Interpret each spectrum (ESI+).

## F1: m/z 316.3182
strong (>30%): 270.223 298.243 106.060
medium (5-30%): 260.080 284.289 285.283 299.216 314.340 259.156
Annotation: Ion formula probably C19H42NO2+. Eluted at 29.3 min.

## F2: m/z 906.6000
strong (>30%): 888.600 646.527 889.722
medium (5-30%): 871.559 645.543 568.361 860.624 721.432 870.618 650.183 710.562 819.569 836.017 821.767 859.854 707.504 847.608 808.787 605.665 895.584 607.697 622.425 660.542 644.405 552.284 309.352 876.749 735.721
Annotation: Ion formula probably C47H89NO13P+. Eluted at 29.5 min.

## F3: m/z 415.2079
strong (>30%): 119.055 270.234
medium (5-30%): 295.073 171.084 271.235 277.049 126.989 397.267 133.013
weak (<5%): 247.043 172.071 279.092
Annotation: Ion formula probably C24H31O6+. A better scan would help confirm this. Eluted at 29.6 min.

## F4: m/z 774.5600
strong (>30%): 184.012 589.559
medium (5-30%): 756.552 [C42H79NO8P+ (H2O lost)] 522.329
weak (<5%): 575.557 633.548
Annotation: A weak lead: PS O-36:2, C42H80NO9P, [M+H]+. (p = 0.51). Eluted at 29.7 min.

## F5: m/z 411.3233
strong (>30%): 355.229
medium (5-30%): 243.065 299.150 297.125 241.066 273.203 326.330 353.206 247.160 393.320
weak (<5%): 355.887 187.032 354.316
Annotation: Ion formula probably C28H43O2+. A better scan would help confirm this. Much of the strong signal is not assigned to this ion. Eluted at 29.8 min.

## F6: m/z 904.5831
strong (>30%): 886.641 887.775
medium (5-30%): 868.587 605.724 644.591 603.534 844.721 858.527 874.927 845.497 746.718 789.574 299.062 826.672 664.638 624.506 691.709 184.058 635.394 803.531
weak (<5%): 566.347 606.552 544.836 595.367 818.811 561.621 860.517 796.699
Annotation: Ion formula probably C47H87NO13P+. Much of the strong signal is not assigned to this ion. Eluted at 29.9 min.

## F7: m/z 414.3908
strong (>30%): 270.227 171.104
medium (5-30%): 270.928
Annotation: Composition C25H52NO3+; not identified further. A better scan would help confirm this. Eluted at 29.9 min.

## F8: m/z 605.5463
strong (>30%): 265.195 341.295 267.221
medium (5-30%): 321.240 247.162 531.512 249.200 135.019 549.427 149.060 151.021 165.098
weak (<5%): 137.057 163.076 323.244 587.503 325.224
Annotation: Ion formula probably C39H73O4+. A better scan would help confirm this. Eluted at 30.1 min.

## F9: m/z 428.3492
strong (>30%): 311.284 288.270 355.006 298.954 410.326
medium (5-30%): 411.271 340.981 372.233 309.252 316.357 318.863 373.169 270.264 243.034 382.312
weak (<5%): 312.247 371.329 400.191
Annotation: Ion formula probably C28H46NO2+. A better scan would help confirm this. Eluted at 30.1 min.

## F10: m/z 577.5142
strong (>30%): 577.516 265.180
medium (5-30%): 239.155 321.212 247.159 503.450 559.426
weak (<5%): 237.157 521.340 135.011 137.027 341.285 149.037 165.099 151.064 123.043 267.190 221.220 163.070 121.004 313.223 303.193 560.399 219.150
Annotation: Composition C37H69O4+; not identified further. A better scan would help confirm this. Eluted at 30.2 min.

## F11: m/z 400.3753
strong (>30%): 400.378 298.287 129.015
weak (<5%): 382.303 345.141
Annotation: Ion formula probably C24H50NO3+. A better scan would help confirm this. Eluted at 30.2 min.

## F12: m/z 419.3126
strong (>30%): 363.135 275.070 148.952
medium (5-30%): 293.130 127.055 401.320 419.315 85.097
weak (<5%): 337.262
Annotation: Composition C26H43O4+; not identified further. A better scan would help confirm this. Much of the strong signal is not assigned to this ion. Eluted at 30.3 min.

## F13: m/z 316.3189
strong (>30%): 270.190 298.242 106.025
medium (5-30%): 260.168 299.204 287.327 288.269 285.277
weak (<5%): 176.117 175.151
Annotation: Ion formula probably C19H42NO2+. Eluted at 30.3 min.

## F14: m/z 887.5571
strong (>30%): 627.544 282.942
medium (5-30%): 605.526 [C42H69O2+] 628.203 869.521 343.209 [C18H31O6+]
weak (<5%): 341.227 645.620
Annotation: Likely the lipid PI 38:4 (C47H83O13P, [M+H]+). A better scan would help confirm this. (p = 0.76). Eluted at 30.4 min.

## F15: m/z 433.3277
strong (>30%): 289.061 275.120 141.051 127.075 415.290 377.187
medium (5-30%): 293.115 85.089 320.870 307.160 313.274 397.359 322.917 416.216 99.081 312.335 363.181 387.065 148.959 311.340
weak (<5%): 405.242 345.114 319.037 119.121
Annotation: Ion formula probably C27H45O4+. Much of the strong signal is not assigned to this ion. Eluted at 30.5 min.

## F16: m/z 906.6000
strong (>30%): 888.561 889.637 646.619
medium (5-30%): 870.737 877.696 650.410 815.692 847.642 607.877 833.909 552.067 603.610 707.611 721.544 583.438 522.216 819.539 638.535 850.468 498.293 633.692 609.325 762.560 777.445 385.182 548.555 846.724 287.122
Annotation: Ion formula probably C47H89NO13P+. Much of the strong signal is not assigned to this ion. Eluted at 30.5 min.

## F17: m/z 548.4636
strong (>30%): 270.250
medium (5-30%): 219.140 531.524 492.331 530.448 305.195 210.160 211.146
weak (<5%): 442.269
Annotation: Ion formula probably C34H62NO4+. A better scan would help confirm this. Eluted at 30.5 min.

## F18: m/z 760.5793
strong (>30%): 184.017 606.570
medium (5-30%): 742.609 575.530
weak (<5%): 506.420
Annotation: Composition C42H83NO8P+; not identified further. A better scan would help confirm this. Eluted at 30.6 min.

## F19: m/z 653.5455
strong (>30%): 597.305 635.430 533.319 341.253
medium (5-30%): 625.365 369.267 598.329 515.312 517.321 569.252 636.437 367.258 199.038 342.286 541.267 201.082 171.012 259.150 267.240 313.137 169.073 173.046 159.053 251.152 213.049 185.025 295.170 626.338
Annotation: Composition C43H73O4+; not identified further. A better scan would help confirm this. Much of the strong signal is not assigned to this ion. Eluted at 30.7 min.

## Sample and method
Species: Homo sapiens
Mass spectrometer: LTQ Orbitrap Velos
Preparation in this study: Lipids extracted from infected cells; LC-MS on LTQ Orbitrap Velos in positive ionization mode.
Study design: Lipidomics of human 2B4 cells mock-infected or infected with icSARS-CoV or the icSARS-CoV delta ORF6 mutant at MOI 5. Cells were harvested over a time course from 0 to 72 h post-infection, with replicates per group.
Dose: MOI 5
Time: 12 h post-infection
Method: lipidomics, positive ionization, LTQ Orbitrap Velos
Treatment: icSARS-CoV delta ORF6 mutant infection
Material: cells
Strain: 2B4
Dataset: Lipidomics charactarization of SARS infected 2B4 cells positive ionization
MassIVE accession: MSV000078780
